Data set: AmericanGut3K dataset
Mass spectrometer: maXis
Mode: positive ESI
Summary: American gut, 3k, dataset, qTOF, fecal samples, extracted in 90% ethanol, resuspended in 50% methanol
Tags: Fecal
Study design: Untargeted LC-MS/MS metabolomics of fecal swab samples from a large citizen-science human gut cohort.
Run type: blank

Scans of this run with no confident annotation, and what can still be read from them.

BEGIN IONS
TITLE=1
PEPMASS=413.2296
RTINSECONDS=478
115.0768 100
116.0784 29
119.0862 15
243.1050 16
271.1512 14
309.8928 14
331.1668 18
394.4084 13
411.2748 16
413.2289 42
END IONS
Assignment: Fragments with one fitting formula: 119.0862 C9H11+.

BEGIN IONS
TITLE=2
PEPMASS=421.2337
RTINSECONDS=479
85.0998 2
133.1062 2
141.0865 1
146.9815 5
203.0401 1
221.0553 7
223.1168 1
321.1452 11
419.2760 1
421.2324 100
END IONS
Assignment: The ion is C18H39NaO7P+.

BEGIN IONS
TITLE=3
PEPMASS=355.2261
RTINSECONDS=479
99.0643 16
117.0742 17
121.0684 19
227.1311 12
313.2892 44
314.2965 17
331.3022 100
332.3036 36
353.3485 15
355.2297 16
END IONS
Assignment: Tentative composition C23H31O3+. Much of the strong signal is not assigned to this ion.

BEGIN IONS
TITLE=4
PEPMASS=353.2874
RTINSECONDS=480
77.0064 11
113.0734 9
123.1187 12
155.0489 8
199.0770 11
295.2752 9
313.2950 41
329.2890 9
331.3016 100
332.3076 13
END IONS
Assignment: Not annotated.

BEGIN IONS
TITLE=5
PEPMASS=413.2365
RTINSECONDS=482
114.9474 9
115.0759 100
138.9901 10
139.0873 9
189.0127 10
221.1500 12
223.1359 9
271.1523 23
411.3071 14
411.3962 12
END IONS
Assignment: Fragments with one fitting formula: 139.0873 C7H11N2O+, 115.0759 C6H11O2+.

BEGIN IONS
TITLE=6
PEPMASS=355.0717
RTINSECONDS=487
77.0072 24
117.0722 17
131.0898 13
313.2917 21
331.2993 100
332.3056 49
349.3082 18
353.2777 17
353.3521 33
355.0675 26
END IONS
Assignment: Unknown.

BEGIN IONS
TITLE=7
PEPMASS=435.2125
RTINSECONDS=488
89.0592 21 C4H9O2+
146.9833 18 C4H4O4P+
221.0474 13
315.2719 12
321.1428 77 C12H27NaO6P+
322.1438 11
335.1215 13 C12H25NaO7P+
421.3659 19
433.2917 23
435.2108 100 C18H37NaO8P+ (precursor)
END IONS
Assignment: Tentative composition C18H37NaO8P+. A better scan would help confirm this.
Possible structures for C18H37O8P [M+Na]+ (probability): bis(2-butoxyethyl) 2-(4-oxobutoxy)ethyl phosphate, CCCCOCCOP(=O)(OCCOCCCC)OCCOCCCC=O: 0.27 | something else: 0.73

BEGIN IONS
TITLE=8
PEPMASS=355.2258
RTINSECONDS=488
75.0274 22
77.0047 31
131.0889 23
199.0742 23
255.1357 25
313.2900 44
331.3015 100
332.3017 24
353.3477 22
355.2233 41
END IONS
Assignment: Unknown.

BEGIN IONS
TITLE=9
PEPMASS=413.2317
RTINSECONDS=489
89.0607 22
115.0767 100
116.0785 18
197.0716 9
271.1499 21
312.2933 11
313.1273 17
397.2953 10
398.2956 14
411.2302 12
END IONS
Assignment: Tentative composition C25H33O5+. A better scan would help confirm this.

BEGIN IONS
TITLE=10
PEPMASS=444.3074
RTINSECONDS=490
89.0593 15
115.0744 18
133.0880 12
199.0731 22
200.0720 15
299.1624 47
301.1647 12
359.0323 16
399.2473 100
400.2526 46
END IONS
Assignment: Losses from the precursor: C2H7N to 399.2473. Fragments with one fitting formula: 89.0593 C4H9O2+.

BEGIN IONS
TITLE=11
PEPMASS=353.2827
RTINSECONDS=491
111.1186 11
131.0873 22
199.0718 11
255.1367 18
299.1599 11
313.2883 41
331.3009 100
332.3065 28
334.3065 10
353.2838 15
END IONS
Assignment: Not annotated.

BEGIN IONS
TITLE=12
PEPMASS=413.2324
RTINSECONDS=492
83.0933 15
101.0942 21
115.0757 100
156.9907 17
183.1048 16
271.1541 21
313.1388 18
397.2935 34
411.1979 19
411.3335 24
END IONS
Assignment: Tentative composition C25H33O5+. Much of the strong signal is not assigned to this ion.

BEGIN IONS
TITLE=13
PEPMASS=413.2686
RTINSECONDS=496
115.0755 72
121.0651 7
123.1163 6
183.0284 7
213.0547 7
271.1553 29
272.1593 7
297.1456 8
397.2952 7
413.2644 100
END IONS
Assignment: Fragments with one fitting formula: 123.1163 C9H15+, 121.0651 C8H9O+, 115.0755 C6H11O2+.

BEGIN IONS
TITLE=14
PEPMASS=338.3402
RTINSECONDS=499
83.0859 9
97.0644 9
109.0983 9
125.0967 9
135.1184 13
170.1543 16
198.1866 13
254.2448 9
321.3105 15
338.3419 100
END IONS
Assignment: Tentatively the lipid FA 22:1 amide (C22H43NO, [M+H]+).

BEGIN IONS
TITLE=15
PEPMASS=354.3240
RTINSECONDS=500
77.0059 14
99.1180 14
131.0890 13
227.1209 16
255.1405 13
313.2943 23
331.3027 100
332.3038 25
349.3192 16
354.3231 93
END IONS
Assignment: Unassigned.

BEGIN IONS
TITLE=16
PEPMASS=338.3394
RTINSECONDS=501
81.0709 6
83.0863 6 C6H11+
97.1015 7 C7H13+
107.0855 4 C8H11+
226.2244 4
296.3084 4
303.3013 6
321.2602 3
321.3152 27 C22H41O+ loss of NH3
338.3413 100 C22H44NO+ (precursor)
END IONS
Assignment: Tentatively the lipid FA 22:1 amide (C22H43NO, [M+H]+). A better scan would help confirm this.

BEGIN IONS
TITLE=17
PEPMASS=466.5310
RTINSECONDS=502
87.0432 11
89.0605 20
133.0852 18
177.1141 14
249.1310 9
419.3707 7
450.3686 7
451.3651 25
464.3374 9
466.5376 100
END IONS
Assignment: Fragments with one fitting formula: 89.0605 C4H9O2+, 87.0432 C4H7O2+.

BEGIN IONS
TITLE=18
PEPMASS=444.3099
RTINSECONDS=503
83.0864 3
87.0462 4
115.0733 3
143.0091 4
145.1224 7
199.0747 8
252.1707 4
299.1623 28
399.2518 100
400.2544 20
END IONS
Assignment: Losses from the precursor: C2H7N to 399.2518. Fragments with one fitting formula: 145.1224 C8H17O2+.

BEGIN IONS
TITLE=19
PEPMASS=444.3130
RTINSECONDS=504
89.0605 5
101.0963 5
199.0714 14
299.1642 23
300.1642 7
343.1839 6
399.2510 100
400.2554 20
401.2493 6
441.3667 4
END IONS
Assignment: Fragments with one fitting formula: 101.0963 C6H13O+, 89.0605 C4H9O2+. Candidate ion formulas, none certain: C27H42NO4+ 0.10.

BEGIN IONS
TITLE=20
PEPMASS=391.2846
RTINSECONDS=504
89.0630 8
129.0901 6 C7H13O2+
149.0226 100 C8H5O3+
150.0247 19
158.1053 6
167.0347 18
195.1257 5
368.7809 7
377.3290 9
389.2440 8
END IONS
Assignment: Likely formula C24H38O4 ([M+H]+, ion C24H39O4+). Class: Benzene and substituted derivatives.

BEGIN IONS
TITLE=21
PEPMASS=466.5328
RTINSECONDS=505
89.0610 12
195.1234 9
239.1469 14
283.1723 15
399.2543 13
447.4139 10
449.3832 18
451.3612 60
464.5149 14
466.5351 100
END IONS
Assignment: Tentative composition C32H68N+. A better scan would help confirm this.

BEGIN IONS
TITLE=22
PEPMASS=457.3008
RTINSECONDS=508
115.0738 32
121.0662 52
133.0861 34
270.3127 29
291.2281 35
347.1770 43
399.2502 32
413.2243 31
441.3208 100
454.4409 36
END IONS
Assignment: Fragments with one fitting formula: 133.0861 C6H13O3+.

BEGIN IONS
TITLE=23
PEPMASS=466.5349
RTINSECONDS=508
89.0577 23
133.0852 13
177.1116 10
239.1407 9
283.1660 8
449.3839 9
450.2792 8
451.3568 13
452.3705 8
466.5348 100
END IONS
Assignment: Tentative composition C32H68N+. A better scan would help confirm this.

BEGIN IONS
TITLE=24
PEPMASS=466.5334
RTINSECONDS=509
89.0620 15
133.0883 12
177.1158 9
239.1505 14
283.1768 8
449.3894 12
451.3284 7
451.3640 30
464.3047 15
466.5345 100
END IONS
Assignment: Tentative composition C32H68N+. A better scan would help confirm this.

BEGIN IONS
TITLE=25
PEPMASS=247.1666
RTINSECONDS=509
83.0597 4 C4H7N2+
107.9631 4
116.0732 4
124.0866 100 C6H10N3+
125.0875 9
148.0886 19
165.1099 7
189.1085 3
206.1373 8
247.1640 10 C12H19N6+ (precursor)
END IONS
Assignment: Tentative composition C12H19N6+. A better scan would help confirm this.

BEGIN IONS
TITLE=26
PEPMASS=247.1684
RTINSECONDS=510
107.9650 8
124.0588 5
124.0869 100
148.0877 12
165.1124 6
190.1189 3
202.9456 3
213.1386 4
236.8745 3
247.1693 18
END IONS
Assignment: Tentative composition C16H23O2+. A better scan would help confirm this.

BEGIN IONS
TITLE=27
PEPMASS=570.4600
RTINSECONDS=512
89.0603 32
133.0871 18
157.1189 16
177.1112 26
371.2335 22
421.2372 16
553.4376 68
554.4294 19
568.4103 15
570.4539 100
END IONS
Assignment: Fragments with one fitting formula: 89.0603 C4H9O2+.

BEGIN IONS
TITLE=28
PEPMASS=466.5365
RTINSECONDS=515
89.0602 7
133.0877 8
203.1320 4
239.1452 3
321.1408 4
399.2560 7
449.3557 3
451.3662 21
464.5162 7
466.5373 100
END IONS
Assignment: Fragments with one fitting formula: 89.0602 C4H9O2+.

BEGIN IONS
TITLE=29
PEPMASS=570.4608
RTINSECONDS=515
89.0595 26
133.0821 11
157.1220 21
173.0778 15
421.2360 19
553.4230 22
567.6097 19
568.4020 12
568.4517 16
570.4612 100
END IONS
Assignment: Fragments with one fitting formula: 89.0595 C4H9O2+.

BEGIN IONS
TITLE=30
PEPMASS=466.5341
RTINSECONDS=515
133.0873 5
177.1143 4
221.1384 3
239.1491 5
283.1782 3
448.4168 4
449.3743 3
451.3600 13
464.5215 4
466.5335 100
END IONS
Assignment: Tentative composition C32H68N+.
